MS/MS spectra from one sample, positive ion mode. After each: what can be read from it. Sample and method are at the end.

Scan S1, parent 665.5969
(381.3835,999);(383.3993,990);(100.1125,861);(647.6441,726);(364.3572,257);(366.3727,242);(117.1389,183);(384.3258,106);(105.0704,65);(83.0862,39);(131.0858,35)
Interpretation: By mass alone: 117.1389 C6H17N2+, 105.0704 C8H9+, 100.1125 C6H14N+. Retention time: 36.4 min.

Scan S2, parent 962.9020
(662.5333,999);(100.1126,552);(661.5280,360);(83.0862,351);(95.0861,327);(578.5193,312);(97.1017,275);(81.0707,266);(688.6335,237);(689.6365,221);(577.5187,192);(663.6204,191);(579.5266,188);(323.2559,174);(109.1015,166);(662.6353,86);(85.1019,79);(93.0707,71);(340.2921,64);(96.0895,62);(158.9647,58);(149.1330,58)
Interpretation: Composition C61H118NO6+; not identified further. What was isolated is the M+2 isotope of that ion. Retention time: 34.9 min.

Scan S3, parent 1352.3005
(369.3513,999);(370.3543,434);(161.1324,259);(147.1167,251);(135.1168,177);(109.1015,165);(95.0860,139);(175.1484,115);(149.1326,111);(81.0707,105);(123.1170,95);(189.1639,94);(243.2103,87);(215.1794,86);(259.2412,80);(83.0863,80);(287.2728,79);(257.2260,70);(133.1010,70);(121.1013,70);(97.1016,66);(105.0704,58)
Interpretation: By mass alone: 149.1326 C11H17+, 135.1168 C10H15+, 123.1170 C9H15+, 121.1013 C9H13+, 109.1015 C8H13+, 95.0860 C7H11+, 83.0863 C6H11+, 81.0707 C6H9+. Retention time: 35.0 min.

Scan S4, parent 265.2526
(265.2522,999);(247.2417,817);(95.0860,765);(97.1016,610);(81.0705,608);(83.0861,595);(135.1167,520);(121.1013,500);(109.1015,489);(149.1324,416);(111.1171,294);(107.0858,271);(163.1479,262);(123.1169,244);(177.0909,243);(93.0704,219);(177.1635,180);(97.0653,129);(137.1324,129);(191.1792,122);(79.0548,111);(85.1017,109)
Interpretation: Peaks explained: 97.1016 C7H13+, 95.0860 C7H11+, 81.0705 C6H9+. Composition C18H33O+; not identified further. Retention time: 36.0 min.

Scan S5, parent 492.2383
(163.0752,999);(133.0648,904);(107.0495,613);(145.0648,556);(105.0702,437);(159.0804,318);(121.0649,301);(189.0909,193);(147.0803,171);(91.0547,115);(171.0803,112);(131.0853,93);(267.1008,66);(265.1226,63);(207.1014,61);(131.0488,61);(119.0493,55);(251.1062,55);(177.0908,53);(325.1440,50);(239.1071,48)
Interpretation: Likely formula C29H30O6 ([M+NH4]+, ion C29H34NO6+). Retention time: 36.7 min.
Structure candidates for C29H30O6 [M+NH4]+, most likely first: c1ccc(OCC2CO2)c(Cc2cccc(Cc3ccccc3OCC3CO3)c2OCC2CO2)c1: 0.09 | CC(c1ccc(OCC2CO2)cc1)(c1ccc(OCC2CO2)cc1)c1ccc(OCC2CO2)cc1: 0.06 | c1cc(OCC2CO2)ccc1Cc1ccc(Cc2ccc(OCC3CO3)cc2)c(OCC2CO2)c1: 0.04 | something else: 0.81

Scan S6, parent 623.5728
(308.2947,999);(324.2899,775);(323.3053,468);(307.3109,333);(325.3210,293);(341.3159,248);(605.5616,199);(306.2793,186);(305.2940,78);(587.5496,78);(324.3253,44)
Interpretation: Fragment formulas: 324.2899 C20H38NO2+, 307.3109 C20H39N2+, 306.2793 C20H36NO+. Likely formula C38H74N2O4 ([M+H]+, ion C38H75N2O4+). Retention time: 37.2 min.

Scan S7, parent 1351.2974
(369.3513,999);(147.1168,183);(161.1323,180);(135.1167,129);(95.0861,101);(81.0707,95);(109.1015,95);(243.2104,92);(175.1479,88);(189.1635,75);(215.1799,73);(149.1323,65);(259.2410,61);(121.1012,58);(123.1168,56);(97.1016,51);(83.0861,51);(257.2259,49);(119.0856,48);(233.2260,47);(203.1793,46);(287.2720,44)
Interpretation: By mass alone: 123.1168 C9H15+, 121.1012 C9H13+, 109.1015 C8H13+, 97.1016 C7H13+, 95.0861 C7H11+, 83.0861 C6H11+, 81.0707 C6H9+. Retention time: 35.3 min.

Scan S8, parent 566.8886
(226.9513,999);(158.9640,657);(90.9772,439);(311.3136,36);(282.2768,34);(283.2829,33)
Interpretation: Reads as inorganic or metal-containing ion. Retention time: 35.0 min.

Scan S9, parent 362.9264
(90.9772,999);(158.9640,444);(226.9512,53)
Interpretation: Likely salt cluster ion: C5H5O10Na6+. Retention time: 36.3 min.

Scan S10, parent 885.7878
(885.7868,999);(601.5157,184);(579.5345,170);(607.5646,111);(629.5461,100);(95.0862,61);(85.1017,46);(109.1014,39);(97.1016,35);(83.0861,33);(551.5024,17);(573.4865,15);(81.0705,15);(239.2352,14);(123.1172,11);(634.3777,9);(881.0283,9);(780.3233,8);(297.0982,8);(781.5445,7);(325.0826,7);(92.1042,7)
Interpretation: Peaks explained: 607.5646 C37H76NaO4+, 579.5345 C35H72NaO4+. Composition C55H106NaO6+; not identified further. Retention time: 34.9 min.

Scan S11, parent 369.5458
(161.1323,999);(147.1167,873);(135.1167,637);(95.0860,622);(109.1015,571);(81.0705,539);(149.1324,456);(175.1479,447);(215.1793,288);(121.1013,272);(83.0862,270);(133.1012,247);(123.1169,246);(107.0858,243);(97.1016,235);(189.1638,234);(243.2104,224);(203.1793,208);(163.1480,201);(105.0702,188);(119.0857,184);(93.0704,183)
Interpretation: By mass alone: 133.1012 C10H13+, 123.1169 C9H15+, 121.1013 C9H13+, 109.1015 C8H13+, 107.0858 C8H11+, 95.0860 C7H11+, 83.0862 C6H11+, 81.0705 C6H9+. Retention time: 35.1 min.

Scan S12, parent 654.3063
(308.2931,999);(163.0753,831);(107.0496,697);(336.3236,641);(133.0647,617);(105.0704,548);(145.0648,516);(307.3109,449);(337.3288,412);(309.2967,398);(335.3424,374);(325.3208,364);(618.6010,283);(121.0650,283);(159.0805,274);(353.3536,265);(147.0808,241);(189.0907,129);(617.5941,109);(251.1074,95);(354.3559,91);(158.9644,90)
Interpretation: Peaks explained: 163.0753 C10H11O2+, 133.0647 C9H9O+, 107.0496 C7H7O+. Likely formula C39H40O8 ([M+NH4]+, ion C39H44NO8+). Retention time: 37.3 min.

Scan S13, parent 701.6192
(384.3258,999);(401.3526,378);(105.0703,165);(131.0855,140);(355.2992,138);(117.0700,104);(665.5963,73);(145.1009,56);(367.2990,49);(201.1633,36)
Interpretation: Fragments: 145.1009 C11H13+, 131.0855 C10H11+, 117.0700 C9H9+, 105.0703 C8H9+. Ion formula probably C44H81N2O4+. Likely class: Fatty Acyls. Retention time: 36.2 min.
Structure candidates for C44H80N2O4 [M+H]+, most likely first: CCCCCCC(O)CCCCCCCCCCC(=O)NCc1cccc(CNC(=O)CCCCCCCCCCC(O)CCCCCC)c1: 0.42 | something else: 0.58

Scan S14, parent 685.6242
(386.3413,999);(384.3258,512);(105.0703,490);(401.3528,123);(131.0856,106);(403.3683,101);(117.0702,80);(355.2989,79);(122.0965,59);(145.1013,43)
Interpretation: Assigned ions: 145.1013 C11H13+, 131.0856 C10H11+, 122.0965 C8H12N+, 117.0702 C9H9+, 105.0703 C8H9+. Ion formula probably C44H81N2O3+. Retention time: 36.8 min.

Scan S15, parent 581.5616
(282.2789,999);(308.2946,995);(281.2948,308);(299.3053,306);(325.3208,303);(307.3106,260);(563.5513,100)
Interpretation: Likely formula C36H72N2O3 ([M+H]+, ion C36H73N2O3+). Retention time: 34.7 min.

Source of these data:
Source: Homo sapiens
MS platform: Exactive (Thermo Scientific)
Study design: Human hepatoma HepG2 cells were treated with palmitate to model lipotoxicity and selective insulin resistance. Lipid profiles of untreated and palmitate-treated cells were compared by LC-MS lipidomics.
Treatment: palmitate
Extract: chloroform/methanol
Material: hepatoma cells
Strain: HepG2
Data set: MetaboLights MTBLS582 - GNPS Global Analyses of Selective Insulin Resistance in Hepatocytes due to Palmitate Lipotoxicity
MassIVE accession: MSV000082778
